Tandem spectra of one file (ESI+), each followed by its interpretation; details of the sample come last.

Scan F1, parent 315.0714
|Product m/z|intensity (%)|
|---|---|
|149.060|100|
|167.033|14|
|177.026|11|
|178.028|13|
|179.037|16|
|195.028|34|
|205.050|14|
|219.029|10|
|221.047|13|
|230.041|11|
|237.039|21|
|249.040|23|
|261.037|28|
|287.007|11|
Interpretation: Ion formula probably C13H15O9+. RT 0.6 min.
Peak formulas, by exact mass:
m/z 149.060 C9H9O2+ loss of C4H6O7
m/z 167.033 C8H7O4+ loss of C5H8O5
m/z 205.050 C11H9O4+ loss of C2H6O5
m/z 219.029 C11H7O5+ loss of C2H8O4
m/z 230.041 C9H10O7+•
m/z 237.039 C11H9O6+ loss of C2H6O3
m/z 249.040 C12H9O6+ loss of CH6O3
Chance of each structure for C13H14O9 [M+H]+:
Norbergenin, O=C1OC2C(OC(CO)C(O)C2O)c2c1cc(O)c(O)c2O (0.34)
other (0.66)

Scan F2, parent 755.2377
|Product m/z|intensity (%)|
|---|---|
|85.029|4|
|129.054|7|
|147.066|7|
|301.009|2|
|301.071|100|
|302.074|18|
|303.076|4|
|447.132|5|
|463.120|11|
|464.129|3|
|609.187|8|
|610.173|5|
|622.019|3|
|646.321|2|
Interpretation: [M+H]+ of C34H42O19; probably Catharticin, COc1cc(O)c2c(=O)c(OC3OC(COC4OC(C)C(O)C(OC5OC(C)C(O)C(O)C5O)C4O)C(O)C(O)C3O)c(-c3ccc(O)cc3)oc2c1 or a near isomer. RT 3.2 min.
Peak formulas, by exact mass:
m/z 147.066 C6H11O4+
m/z 301.071 C16H13O6+
m/z 447.132 C22H23O10+
Chance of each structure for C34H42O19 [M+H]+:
COc1cc(O)c2c(=O)c(OC3OC(COC4OC(C)C(OC5OC(C)C(O)C(O)C5O)C(O)C4O)C(O)C(O)C3O)c(-c3ccc(O)cc3)oc2c1 (0.14)
Catharticin, COc1cc(O)c2c(=O)c(OC3OC(COC4OC(C)C(O)C(OC5OC(C)C(O)C(O)C5O)C4O)C(O)C(O)C3O)c(-c3ccc(O)cc3)oc2c1 (0.09)
other (0.77)

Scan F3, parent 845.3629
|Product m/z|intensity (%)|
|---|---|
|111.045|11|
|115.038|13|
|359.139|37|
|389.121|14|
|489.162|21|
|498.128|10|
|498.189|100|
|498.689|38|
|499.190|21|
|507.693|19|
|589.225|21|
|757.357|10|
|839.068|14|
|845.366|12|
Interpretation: By mass alone: 111.045 C6H7O2+. No confident formula. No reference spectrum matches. RT 4.6 min.

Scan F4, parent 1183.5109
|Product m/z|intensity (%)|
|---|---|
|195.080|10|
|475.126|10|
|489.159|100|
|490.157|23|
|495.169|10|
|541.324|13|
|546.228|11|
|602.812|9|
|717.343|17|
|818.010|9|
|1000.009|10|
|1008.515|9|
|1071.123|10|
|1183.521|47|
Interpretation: Ion formula probably C55H84NaO26+. This ion alone may not settle the call. RT 4.0 min.
Peak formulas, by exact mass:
m/z 195.080 C14H11O+
m/z 1183.521 C55H84NaO26+ precursor

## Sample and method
Organism: Homo sapiens
Mass spectrometer: impact
Preparation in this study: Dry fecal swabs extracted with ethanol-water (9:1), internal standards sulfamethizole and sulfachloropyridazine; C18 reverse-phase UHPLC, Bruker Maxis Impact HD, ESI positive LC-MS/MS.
Clinical group: healthy
Extract: ethanol-water (9:1)
Material: feces
Time: day 12
Method: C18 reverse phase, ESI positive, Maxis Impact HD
Project: Malawi Legume Study
Keywords: Stool, metabolomics
